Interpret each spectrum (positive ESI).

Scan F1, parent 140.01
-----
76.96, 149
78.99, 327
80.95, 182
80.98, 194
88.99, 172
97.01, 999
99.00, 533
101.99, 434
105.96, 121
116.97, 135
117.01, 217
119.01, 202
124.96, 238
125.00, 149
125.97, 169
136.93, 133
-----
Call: Best ion formula, uncertain: C2H7NO4P+. A better scan would help confirm this. Eluted at 0.6 min.

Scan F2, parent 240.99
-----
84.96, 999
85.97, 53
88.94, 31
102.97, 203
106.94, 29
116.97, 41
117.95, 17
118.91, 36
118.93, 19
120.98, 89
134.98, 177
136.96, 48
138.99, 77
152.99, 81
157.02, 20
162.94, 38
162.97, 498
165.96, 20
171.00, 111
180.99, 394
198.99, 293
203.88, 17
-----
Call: Reads as inorganic or metal-containing ion. Eluted at 0.6 min.

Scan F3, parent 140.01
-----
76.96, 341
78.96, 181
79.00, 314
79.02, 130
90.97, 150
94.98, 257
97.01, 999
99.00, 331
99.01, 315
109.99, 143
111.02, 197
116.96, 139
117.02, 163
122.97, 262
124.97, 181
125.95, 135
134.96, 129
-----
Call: Best ion formula, uncertain: C2H7NO4P+. A better scan would help confirm this. Eluted at 0.6 min.

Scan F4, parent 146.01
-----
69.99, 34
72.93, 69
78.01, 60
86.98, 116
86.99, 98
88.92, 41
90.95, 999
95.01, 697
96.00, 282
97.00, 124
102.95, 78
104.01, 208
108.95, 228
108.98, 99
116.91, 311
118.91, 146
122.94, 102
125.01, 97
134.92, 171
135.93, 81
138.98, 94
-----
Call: Reads as inorganic or metal-containing ion. A better scan would help confirm this. Eluted at 0.7 min.

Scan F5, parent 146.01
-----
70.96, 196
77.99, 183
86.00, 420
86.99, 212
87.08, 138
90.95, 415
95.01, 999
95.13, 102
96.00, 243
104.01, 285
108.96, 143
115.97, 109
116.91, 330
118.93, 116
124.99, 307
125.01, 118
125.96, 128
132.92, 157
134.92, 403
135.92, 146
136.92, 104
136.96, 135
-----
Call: Reads as inorganic or metal-containing ion. A better scan would help confirm this. Eluted at 0.7 min.

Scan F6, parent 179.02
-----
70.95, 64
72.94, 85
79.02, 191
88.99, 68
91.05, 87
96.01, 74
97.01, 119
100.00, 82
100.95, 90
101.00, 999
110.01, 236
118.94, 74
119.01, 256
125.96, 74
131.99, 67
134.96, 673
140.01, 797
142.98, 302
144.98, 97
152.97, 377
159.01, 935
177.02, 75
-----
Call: Reads as inorganic or metal-containing ion. A better scan would help confirm this. Eluted at 0.8 min.

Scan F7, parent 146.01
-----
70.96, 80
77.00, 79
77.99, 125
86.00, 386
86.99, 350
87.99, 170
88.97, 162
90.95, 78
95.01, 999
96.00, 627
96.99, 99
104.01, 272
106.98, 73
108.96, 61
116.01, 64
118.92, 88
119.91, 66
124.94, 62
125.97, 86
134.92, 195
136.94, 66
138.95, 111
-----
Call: Reads as inorganic or metal-containing ion. A better scan would help confirm this. Eluted at 0.8 min.

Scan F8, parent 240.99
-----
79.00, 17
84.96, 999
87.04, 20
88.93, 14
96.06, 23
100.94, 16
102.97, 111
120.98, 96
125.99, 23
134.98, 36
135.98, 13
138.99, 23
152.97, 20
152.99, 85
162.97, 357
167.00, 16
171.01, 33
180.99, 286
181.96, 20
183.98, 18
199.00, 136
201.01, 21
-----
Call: Reads as inorganic or metal-containing ion. Eluted at 0.9 min.

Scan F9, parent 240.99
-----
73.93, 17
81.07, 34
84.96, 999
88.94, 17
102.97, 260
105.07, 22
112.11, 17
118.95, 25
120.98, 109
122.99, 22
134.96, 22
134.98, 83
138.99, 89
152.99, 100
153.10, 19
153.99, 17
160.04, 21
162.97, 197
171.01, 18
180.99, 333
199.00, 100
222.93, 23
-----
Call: Reads as inorganic or metal-containing ion. Eluted at 0.9 min.

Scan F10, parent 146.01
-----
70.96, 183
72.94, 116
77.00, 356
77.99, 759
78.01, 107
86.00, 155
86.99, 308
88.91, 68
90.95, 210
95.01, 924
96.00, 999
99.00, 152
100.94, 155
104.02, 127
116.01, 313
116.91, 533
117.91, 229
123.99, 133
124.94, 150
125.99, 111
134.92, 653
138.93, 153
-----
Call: Reads as inorganic or metal-containing ion. A better scan would help confirm this. Eluted at 0.9 min.

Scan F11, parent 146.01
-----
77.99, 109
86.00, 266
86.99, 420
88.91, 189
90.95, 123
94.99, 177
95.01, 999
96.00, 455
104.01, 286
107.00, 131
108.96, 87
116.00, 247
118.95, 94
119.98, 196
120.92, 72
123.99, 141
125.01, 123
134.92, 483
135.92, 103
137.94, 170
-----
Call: Reads as inorganic or metal-containing ion. A better scan would help confirm this. Eluted at 1.0 min.

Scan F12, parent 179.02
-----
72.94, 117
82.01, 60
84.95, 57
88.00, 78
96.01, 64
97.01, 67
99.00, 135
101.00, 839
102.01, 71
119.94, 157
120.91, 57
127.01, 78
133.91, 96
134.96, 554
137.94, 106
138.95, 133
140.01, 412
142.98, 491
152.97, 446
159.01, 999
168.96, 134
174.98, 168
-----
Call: Reads as inorganic or metal-containing ion. A better scan would help confirm this. Eluted at 1.0 min.

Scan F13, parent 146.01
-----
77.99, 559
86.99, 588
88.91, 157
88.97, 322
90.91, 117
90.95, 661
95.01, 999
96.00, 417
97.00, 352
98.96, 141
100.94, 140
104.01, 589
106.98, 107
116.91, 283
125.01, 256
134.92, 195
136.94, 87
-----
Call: Reads as inorganic or metal-containing ion. A better scan would help confirm this. Eluted at 1.0 min.

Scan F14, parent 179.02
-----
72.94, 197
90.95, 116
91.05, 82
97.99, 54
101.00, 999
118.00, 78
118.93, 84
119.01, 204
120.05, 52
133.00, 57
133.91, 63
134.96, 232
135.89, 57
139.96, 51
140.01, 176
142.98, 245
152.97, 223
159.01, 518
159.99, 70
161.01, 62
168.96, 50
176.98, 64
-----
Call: Reads as inorganic or metal-containing ion. A better scan would help confirm this. Eluted at 1.0 min.

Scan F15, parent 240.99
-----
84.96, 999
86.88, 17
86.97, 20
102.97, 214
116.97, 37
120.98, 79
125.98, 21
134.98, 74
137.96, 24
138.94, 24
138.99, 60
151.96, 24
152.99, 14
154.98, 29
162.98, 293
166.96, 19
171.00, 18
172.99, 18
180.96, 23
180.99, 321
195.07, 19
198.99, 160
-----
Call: Reads as inorganic or metal-containing ion. Eluted at 1.1 min.

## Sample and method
Mass spectrometer: Maxis II HD Bruker q-TOF
Run type: standard
Project: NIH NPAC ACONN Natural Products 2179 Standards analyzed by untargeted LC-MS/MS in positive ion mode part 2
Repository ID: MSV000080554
